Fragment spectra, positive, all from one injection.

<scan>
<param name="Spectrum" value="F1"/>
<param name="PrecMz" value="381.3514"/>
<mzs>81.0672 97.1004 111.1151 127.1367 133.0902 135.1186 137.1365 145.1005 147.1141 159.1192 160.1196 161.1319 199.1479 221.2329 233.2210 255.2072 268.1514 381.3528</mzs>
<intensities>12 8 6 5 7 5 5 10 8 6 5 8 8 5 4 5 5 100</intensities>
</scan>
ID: Best ion formula, uncertain: C28H45+. RT = 6.7 min

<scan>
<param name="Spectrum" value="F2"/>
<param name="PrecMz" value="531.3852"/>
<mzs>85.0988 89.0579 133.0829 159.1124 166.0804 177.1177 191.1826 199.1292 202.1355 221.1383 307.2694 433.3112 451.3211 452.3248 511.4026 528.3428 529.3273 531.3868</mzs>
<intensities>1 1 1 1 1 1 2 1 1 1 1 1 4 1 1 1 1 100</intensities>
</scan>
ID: Best ion formula, uncertain: C27H56NaO8+. This scan alone may not settle the call. RT = 6.7 min

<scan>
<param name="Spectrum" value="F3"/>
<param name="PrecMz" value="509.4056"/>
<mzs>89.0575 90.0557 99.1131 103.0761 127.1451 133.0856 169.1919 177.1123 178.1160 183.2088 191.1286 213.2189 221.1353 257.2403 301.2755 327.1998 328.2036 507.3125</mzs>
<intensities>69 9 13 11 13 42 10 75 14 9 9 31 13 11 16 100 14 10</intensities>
<assignment>"" "" "" "C5H11O2+" "" "" "" "" "" "" "" "" "" "" "" "C14H31O8+ (C13H26 lost)" "" ""</assignment>
</scan>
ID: Best ion formula, uncertain: C27H57O8+. Class: Organooxygen compounds. RT = 6.7 min.
Ranked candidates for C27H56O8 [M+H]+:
CCCCCCCCCCCCOCC(C)OCCOCCOCCOCCOCCOCCO: 4%
CCCCCCCCCCCCCOCCOCCOCCOCCOCCOCCOCCO: 4%
CCCCCCCOCCOCCOCCOCCOCCOCCOCCOCCCCCC: 3%
other: 89%

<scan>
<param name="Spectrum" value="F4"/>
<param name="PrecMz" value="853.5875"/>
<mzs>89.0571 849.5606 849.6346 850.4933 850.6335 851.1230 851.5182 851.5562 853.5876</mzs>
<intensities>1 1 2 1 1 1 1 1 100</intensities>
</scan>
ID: Best ion formula, uncertain: C42H86NaO15+. This ion alone may not settle the call. RT = 6.9 min

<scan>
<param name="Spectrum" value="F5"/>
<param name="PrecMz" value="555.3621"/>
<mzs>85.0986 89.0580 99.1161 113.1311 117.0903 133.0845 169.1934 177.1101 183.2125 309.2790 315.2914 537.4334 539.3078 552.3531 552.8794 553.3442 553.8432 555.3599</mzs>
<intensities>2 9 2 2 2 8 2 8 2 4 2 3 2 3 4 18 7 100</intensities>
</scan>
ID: Small ions: 99.1161 C7H15+. No formula scored well. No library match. RT = 6.9 min

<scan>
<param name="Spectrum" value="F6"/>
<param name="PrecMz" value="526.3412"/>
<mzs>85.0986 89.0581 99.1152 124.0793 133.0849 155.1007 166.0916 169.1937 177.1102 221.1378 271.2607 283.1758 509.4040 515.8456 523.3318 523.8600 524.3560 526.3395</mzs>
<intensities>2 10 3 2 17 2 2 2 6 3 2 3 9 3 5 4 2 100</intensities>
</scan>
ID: No formula scored well. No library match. RT = 6.7 min

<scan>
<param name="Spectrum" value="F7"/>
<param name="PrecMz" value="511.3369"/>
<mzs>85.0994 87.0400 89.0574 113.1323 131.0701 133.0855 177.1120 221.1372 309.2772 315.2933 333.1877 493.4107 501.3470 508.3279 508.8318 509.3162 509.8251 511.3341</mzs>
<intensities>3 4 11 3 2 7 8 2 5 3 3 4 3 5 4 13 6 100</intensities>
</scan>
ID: Small ions: 131.0701 C6H11O3+, 113.1323 C8H17+. No formula scored well. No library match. RT = 6.9 min

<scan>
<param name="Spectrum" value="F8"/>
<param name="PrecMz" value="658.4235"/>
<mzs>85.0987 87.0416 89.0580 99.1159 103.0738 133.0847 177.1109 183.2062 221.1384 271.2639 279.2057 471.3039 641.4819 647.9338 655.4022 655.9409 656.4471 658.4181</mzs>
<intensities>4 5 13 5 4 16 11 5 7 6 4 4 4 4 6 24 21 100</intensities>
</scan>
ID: Small ions: 99.1159 C7H15+. No formula scored well. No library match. RT = 6.7 min

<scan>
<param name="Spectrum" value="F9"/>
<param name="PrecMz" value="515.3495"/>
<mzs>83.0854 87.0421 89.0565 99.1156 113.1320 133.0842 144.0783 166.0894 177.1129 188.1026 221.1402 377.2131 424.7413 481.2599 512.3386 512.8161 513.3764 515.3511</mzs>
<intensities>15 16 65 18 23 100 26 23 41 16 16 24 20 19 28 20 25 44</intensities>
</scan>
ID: Best ion formula, uncertain: C28H52O6P+. This scan alone may not settle the call. Much of the strong signal is not assigned to this ion. RT = 6.7 min

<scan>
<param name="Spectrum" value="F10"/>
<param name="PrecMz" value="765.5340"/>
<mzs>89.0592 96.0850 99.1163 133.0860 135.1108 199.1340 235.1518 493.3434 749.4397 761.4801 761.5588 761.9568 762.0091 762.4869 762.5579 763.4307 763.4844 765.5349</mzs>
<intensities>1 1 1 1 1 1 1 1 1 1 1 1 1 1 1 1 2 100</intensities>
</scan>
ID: Best ion formula, uncertain: C38H78NaO13+. This ion alone may not settle the call. RT = 6.8 min

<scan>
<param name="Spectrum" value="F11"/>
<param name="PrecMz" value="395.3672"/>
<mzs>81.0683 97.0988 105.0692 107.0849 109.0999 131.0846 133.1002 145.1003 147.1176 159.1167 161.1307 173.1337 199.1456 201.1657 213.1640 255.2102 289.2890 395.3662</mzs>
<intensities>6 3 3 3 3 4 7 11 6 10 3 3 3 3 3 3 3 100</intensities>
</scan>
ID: Best ion formula, uncertain: C29H47+. RT = 6.9 min

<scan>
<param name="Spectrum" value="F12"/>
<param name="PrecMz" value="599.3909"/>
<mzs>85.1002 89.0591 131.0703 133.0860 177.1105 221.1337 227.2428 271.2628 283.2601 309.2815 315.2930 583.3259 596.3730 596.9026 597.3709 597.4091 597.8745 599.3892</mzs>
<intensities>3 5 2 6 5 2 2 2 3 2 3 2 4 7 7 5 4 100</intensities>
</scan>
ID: Best ion formula, uncertain: C34H56NaO7+. This ion alone may not settle the call. RT = 6.9 min

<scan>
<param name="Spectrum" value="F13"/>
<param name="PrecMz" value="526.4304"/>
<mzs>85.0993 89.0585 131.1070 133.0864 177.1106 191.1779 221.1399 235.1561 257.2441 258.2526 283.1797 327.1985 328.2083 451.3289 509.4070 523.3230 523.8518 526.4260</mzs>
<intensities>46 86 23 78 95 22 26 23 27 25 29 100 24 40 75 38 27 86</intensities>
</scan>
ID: Best ion formula, uncertain: C27H60NO8+. This ion alone may not settle the call. RT = 6.7 min

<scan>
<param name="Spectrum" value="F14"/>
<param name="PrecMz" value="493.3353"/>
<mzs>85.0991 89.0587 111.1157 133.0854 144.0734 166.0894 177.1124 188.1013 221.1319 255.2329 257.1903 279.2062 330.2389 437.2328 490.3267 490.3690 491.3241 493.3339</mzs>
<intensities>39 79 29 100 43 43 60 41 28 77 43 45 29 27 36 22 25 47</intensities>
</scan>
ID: Best ion formula, uncertain: C25H49O9+. This scan alone may not settle the call. RT = 6.8 min

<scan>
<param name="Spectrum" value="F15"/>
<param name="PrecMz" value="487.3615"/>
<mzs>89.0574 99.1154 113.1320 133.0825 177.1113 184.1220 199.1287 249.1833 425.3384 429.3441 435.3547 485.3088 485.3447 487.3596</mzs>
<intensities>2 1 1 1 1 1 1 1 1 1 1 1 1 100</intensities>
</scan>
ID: Best ion formula, uncertain: C25H52NaO7+. This scan alone may not settle the call. RT = 6.7 min
